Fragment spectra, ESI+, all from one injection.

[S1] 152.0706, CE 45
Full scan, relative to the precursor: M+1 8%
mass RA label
42.0337 43 C2H4N+
58.0649 999
59.0727 693
65.0384 46 C5H5+
67.0540 89 C5H7+
77.0383 65 C6H5+
79.0540 578 C6H7+
95.0488 95 C6H7O+
106.0648 506 C7H8N+
107.0727 47
108.0804 241 C7H10N+
124.0753 518 C7H10NO+
134.0960 50
152.0703 102 C8H10NO2+ (precursor)
Best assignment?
Ion formula C8H10NO2+; adduct and structure open. RT 8.9 min.

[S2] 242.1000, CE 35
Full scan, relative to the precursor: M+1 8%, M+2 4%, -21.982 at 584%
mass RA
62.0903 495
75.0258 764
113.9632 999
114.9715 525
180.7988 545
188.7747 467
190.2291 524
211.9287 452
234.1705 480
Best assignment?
Ion formula C9H17NNaO5+; adduct and structure open. This ion alone may not settle the call. Some main peaks are unassigned, so the spectrum may be mixed. RT 8.9 min.

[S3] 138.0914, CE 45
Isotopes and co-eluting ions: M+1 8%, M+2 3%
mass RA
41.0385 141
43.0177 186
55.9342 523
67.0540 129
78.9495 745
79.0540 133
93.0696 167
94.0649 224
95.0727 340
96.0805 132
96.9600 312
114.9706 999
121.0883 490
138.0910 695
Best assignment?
Ion formula C8H12NO+; adduct and structure open. RT 9.0 min.

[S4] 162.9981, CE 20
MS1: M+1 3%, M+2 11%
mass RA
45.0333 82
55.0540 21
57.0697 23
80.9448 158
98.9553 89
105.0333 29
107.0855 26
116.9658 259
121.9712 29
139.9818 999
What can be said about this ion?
Likely inorganic or metal-containing ion. RT 9.0 min.

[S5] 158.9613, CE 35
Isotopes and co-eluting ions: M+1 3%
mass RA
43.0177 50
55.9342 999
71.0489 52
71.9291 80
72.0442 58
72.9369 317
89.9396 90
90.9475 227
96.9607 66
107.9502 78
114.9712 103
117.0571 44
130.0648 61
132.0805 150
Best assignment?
Likely inorganic or metal-containing ion. RT 9.1 min.

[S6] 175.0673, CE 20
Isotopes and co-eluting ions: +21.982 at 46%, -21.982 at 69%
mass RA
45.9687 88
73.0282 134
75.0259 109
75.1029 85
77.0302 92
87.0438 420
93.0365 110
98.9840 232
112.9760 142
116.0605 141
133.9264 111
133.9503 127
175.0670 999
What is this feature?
No confident formula. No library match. RT 9.1 min.

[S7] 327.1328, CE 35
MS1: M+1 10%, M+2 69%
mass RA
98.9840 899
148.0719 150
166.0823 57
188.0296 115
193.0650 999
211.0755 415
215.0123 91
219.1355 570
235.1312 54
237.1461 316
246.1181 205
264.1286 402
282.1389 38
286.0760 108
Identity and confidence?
Reads as calcium adduct ion (CaC18H25NS+). RT 9.1 min.

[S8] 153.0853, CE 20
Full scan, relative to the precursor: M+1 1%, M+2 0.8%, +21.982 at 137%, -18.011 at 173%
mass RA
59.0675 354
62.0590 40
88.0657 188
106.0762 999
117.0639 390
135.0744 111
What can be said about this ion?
Losses from the precursor: H2O to 135.0744, 2 H2O to 117.0639. No confident formula. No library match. RT 9.1 min.

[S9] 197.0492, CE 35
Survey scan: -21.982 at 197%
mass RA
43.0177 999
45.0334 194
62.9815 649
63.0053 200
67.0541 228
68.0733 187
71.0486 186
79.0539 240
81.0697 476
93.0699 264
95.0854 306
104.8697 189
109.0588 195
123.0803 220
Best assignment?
By mass alone: 123.0803 C8H11O+, 93.0699 C7H9+, 81.0697 C6H9+, 79.0539 C6H7+, 71.0486 C4H7O+, 67.0541 C5H7+, 45.0334 C2H5O+, 43.0177 C2H3O+. No confident formula. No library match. RT 9.1 min.

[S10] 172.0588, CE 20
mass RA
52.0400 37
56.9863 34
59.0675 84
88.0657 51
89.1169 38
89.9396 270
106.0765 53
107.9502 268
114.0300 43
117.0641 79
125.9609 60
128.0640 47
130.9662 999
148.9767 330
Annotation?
Likely inorganic or metal-containing ion. RT 9.1 min.

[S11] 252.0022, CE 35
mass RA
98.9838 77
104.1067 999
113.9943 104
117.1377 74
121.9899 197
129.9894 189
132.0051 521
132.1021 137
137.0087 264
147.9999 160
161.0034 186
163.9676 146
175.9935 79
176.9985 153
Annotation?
No confident formula. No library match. RT 9.2 min.

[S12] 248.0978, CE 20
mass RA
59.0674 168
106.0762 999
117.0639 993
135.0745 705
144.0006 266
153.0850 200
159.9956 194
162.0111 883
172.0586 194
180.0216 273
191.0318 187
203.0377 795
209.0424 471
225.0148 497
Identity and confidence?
No confident formula. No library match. The spectrum may be mixed. RT 9.2 min.

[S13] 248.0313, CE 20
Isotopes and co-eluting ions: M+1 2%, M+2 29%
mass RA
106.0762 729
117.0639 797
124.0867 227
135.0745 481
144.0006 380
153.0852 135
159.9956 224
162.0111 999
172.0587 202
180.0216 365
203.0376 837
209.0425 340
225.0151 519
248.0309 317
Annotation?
No confident formula. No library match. RT 9.2 min.

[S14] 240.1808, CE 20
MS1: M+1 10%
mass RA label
45.0334 54 C2H5O+
46.0650 999
89.0595 135 C4H9O2+
133.0857 63
195.1225 132 C8H19O5+
Which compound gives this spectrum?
Tentative composition C10H26NO5+. The call may need more than this one scan. RT 9.2 min.

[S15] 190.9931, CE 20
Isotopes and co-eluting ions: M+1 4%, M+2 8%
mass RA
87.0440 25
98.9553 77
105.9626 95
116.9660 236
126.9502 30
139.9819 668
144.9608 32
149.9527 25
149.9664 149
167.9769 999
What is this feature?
Likely inorganic or metal-containing ion. RT 9.3 min.

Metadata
Organism or sample type: Homo sapiens
MS platform: Thermo Orbitrap Fusion Lumos Tribrid
Health: leukemia, short-term responder to CD19 CAR T therapy
Material: CAR-T cells
Treatment: rapamycin (mTOR inhibitor)
Method: reversed-phase positive mode
This injection: outcome: Short term responders
Dataset: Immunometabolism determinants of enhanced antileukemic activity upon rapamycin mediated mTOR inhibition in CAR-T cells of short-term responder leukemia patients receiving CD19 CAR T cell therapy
